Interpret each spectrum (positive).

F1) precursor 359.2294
Large (20-100%): m/z 72.0811 [C4H10N+] 143.1181 [C7H15N2O+] 86.0965 [C5H12N+] 70.0655 [C4H8N+] 228.1346 [C10H18N3O3+] 117.1019 [C5H13N2O+]
Medium (5-20%): m/z 171.1126 [C8H15N2O2+] 189.1230 [C8H17N2O3+] 132.1017 [C6H14NO2+] 242.1506 [C11H20N3O3+] 295.1447 211.1079 [C10H15N2O3+] 158.0599 [C10H8NO+] 243.1340 [C11H19N2O4+] 120.0812 [C8H10N+] 313.1908 194.0805 [C10H12NO3+] 214.1076 [C10H16NO4+]
Assignment: Tentatively Leu-Gln-Val, CC(C)CC(N)C(=O)NC(CCC(N)=O)C(=O)NC(C(=O)O)C(C)C or a related isomer (C16H30N4O5, [M+H]+). (p = 0.51). Retention 3.2 min.

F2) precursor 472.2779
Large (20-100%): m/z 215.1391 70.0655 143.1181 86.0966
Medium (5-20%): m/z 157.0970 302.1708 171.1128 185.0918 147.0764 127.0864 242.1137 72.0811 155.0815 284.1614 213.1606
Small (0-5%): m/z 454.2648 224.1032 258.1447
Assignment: Low-mass fragments fit 171.1128 C8H15N2O2+, 157.0970 C7H13N2O2+, 155.0815 C7H11N2O2+, 147.0764 C5H11N2O3+, 143.1181 C7H15N2O+, 127.0864 C6H11N2O+, 86.0966 C5H12N+, 72.0811 C4H10N+, 70.0655 C4H8N+. Ranked ion formulas (unconfirmed): C24H39N3NaO5+ 0.18; C21H38N5O7+ 0.10. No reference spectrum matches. Retention 3.2 min.

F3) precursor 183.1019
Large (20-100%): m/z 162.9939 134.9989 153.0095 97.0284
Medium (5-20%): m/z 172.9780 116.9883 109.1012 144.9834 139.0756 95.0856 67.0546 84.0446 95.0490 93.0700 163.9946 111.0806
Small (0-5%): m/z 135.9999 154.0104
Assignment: The ion is C10H15O3+. A better scan would help confirm this. Much of the strong signal is not assigned to this ion. Retention 3.2 min.

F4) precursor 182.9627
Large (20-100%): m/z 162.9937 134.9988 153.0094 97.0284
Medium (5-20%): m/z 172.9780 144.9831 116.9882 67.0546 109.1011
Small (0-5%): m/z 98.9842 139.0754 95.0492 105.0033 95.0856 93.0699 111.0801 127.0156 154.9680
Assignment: No confident formula. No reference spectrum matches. Retention 3.3 min.

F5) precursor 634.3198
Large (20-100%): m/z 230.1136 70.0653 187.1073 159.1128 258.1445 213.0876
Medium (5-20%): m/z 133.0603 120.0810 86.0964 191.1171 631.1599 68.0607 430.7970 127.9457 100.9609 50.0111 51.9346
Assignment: Low-mass fragments fit 159.1128 C7H15N2O2+, 120.0810 C8H10N+, 86.0964 C5H12N+, 70.0653 C4H8N+. No confident formula. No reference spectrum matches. Retention 3.3 min.

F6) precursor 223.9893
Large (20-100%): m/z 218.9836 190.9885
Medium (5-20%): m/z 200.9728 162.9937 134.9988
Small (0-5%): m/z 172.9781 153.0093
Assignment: Likely metal adduct ion. (p = 0.58). Retention 3.3 min.

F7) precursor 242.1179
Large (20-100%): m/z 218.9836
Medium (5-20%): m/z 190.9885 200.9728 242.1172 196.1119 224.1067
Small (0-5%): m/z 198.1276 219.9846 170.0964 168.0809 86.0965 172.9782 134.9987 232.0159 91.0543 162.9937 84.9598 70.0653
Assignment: The ion is C15H16NO2+. A better scan would help confirm this. Much of the strong signal is not assigned to this ion. Retention 3.3 min.

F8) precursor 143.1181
Large (20-100%): m/z 72.0810 [C4H10N+] 102.0219 84.9598 86.0965 [C5H12N+]
Medium (5-20%): m/z 120.0323 102.9704 55.0548 [C4H7+] 84.0114
Small (0-5%): m/z 69.0702 [C5H9+] 120.9809 143.1180 [C7H15N2O+ precursor] 128.0618 119.0188 56.9652 121.0282 84.0809 131.0397 100.0755
Assignment: Ion C7H15N2O+, likely [M+H]+ of C7H14N2O; structure open. (p = 0.75). Retention 3.3 min.

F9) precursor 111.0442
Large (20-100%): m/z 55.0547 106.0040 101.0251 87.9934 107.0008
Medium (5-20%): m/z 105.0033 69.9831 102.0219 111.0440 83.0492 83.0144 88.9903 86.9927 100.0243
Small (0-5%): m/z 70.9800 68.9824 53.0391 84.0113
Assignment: The ion is C6H7O2+. Much of the strong signal is not assigned to this ion. Retention 3.4 min.

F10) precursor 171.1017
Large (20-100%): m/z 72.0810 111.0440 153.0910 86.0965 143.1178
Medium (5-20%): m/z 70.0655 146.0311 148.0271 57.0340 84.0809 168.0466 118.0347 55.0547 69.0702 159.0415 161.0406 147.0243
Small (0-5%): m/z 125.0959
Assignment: Losses from the precursor: H2O to 153.0910. Low-mass fragments fit 153.0910 C9H13O2+, 111.0440 C6H7O2+, 69.0702 C5H9+, 57.0340 C3H5O+, 55.0547 C4H7+. No confident formula. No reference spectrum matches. Retention 3.4 min.

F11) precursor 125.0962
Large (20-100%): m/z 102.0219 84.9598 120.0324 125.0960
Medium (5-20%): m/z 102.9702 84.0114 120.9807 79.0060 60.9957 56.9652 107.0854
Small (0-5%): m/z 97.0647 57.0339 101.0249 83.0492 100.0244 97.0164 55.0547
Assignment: The ion is C8H13O+. Much of the strong signal is not assigned to this ion. Retention 3.4 min.

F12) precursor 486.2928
Large (20-100%): m/z 217.1183 [C9H17N2O4+] 70.0654 [C4H8N+] 72.0811 [C4H10N+]
Medium (5-20%): m/z 143.1178 [C7H15N2O+] 86.0965 [C5H12N+] 171.1125 [C8H15N2O2+] 147.0760 [C5H11N2O3+] 376.0311 271.6997
Small (0-5%): m/z 130.0498 [C5H8NO3+] 225.1596 [C12H21N2O2+] 135.9047
Assignment: Tentatively CC(N)C(=O)N1CCCC1C(=O)NC(C(=O)NC(C(=O)NC(C(=O)O)C(C)C)C(C)C)C(C)O or a related isomer (C22H39N5O7, [M+H]+). (p = 0.50). Retention 3.4 min.

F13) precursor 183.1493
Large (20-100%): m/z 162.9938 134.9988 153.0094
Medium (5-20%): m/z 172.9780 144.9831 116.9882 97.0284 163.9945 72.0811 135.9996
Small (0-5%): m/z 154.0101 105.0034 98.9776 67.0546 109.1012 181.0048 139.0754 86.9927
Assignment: The ion is C10H19N2O+. A better scan would help confirm this. Much of the strong signal is not assigned to this ion. Retention 3.4 min.

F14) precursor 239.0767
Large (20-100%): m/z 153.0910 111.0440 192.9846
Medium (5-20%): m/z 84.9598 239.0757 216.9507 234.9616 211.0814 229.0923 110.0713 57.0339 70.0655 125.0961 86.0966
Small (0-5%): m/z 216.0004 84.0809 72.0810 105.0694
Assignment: Low-mass fragments fit 110.0713 C5H8N3+, 70.0655 C4H8N+, 57.0339 C3H5O+. Ranked ion formulas (unconfirmed): C9H19O3S2+ 0.41. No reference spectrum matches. Retention 3.4 min.

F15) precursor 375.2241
Large (20-100%): m/z 147.1129 [C6H15N2O2+] 201.1234 [C9H17N2O3+] 130.0863 [C6H12NO2+] 86.0965 [C5H12N+] 129.1024 [C6H13N2O+] 375.2233 [C16H31N4O6+ precursor] 84.0808 [C5H10N+] 260.1961 [C12H26N3O3+] 186.0545 [C11H8NO2+]
Medium (5-20%): m/z 72.0811 [C4H10N+] 70.0653 [C4H8N+] 156.1019 [C8H14NO2+] 120.0810 [C8H10N+] 141.1017 [C7H13N2O+] 219.1337 [C9H19N2O4+] 183.1124 [C9H15N2O2+] 88.0393 [C3H6NO2+] 130.0645 [C9H8N+]
Assignment: Tentatively aspartylisoleucyllysine, CCC(C)C(NC(=O)C(N)CC(=O)O)C(=O)NC(CCCCN)C(=O)O or a related isomer (C16H30N4O6, [M+H]+). (p = 0.52). Retention 3.4 min.
Ranked candidates for C16H30N4O6 [M+H]+: aspartylisoleucyllysine, CCC(C)C(NC(=O)C(N)CC(=O)O)C(=O)NC(CCCCN)C(=O)O (0.06) | aspartylleucyllysine, CC(C)CC(NC(=O)C(N)CC(=O)O)C(=O)NC(CCCCN)C(=O)O (0.04) | not listed (0.90)

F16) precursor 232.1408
Large (20-100%): m/z 104.1069 [C5H14NO+] 232.1404 [C8H18N5O3+ precursor] 69.0702 [C5H9+] 83.0857 55.0547 [C4H7+] 70.0653 [C4H8N+] 86.0965 [C5H12N+]
Medium (5-20%): m/z 81.0700 184.0733 158.0925 [C6H12N3O2+] 161.0562 175.1189 [C6H15N4O2+] 116.0706 [C5H10NO2+] 215.1138 [C8H15N4O3+] 67.0546 [C5H7+] 100.0506 [C3H6N3O+] 173.0918 [C7H13N2O3+] 60.0561
Assignment: Tentatively Gly-Arg, N=C(N)NCCCC(NC(=O)CN)C(=O)O or a related isomer (C8H17N5O3, [M+H]+). Class: Carboxylic acids and derivatives. A better scan would help confirm this. (p = 0.57). Retention 3.4 min.
Ranked candidates for C8H17N5O3 [M+H]+: Gly-Arg, N=C(N)NCCCC(NC(=O)CN)C(=O)O (0.57) | not listed (0.43)

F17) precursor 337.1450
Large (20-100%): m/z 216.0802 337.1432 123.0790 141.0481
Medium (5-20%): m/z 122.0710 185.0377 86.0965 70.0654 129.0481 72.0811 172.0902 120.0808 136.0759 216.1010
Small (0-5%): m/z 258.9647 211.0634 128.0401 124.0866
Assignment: Low-mass fragments fit 136.0759 C8H10NO+, 122.0710 C6H8N3+, 120.0808 C8H10N+, 86.0965 C5H12N+, 72.0811 C4H10N+, 70.0654 C4H8N+. No confident formula. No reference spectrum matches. Retention 3.4 min.

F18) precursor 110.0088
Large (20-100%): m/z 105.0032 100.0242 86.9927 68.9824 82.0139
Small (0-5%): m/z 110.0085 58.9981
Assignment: Reads as magnesium adduct ion (MgC3H4NO2+). (p = 0.97). Retention 3.4 min.

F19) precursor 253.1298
Large (20-100%): m/z 156.0768 [C6H10N3O2+] 110.0713 [C5H8N3+] 70.0654 [C4H8N+] 104.1070 [C5H14NO+] 235.1190 [C11H15N4O2+] 150.0498 184.0733
Medium (5-20%): m/z 253.1295 [C11H17N4O3+ precursor] 86.0965 [C5H12N+] 233.1178 69.0703 [C5H9+] 242.1249 159.0548 [C9H7N2O+] 240.0992 243.1447 214.1104 83.0856 [C6H11+] 205.1048
Assignment: Tentative composition C11H17N4O3+. Class: Carboxylic acids and derivatives. (p = 0.56). Retention 3.5 min.
Ranked candidates for C11H16N4O3 [M+H]+: Pro-His, O=C(O)C(Cc1cnc[nH]1)NC(=O)C1CCCN1 (0.19) | O=C(CCN1CC1)NC(Cc1cnc[nH]1)C(=O)O (in silico) (0.06) | Histidylproline, NC(Cc1c[nH]cn1)C(=O)N1CCCC1C(=O)O (0.06) | not listed (0.69)

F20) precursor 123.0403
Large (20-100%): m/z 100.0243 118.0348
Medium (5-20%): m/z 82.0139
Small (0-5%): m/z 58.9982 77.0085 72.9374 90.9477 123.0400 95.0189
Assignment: Reads as magnesium adduct ion (MgC4H7N2O+). (p = 0.89). Retention 3.5 min.

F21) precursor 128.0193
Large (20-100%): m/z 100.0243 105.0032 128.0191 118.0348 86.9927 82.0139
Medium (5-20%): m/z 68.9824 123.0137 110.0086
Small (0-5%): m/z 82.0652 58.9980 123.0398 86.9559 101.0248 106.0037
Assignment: Reads as magnesium adduct ion (MgC3H6NO3+). (p = 0.73). Retention 3.5 min.

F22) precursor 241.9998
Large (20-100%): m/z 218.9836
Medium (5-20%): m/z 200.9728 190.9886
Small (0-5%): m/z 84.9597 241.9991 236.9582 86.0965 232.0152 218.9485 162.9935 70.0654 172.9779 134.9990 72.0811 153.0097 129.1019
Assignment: Likely inorganic or metal-containing ion. (p = 0.80). Retention 3.5 min.

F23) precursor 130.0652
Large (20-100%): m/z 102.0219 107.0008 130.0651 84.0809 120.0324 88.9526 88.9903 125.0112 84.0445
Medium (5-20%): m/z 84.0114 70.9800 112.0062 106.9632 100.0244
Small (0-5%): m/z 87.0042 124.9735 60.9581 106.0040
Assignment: Tentative composition C9H8N+. A better scan would help confirm this. Much of the strong signal is not assigned to this ion. Retention 3.5 min.

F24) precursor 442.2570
Large (20-100%): m/z 70.0654 [C4H8N+] 229.1546 184.0734 [C5H15NO4P+] 104.1069 [C5H14NO+] 72.0810 [C4H10N+] 86.0965 [C5H12N+] 186.1236 232.9287 442.2537 [C19H41NO8P+ precursor]
Medium (5-20%): m/z 214.1193 [C7H21NO4P+] 120.0809 [C8H10N+] 250.9395 127.0869 130.0491 [C5H8NO3+] 84.0441 [C4H6NO+] 113.1500 55.9588
Assignment: A weak lead: LPC 11:0;O, C19H40NO8P, [M+H]+. A better scan would help confirm this. (p = 0.56). Retention 3.5 min.

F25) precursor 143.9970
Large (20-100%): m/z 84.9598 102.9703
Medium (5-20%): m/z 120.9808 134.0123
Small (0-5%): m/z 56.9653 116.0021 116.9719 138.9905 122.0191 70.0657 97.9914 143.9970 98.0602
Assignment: Reads as calcium adduct ion (CaC4H5N2Na+). (p = 0.80). Retention 3.5 min.

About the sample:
Source given for the study: environmental samples
Acquired on: Q Exactive
Preparation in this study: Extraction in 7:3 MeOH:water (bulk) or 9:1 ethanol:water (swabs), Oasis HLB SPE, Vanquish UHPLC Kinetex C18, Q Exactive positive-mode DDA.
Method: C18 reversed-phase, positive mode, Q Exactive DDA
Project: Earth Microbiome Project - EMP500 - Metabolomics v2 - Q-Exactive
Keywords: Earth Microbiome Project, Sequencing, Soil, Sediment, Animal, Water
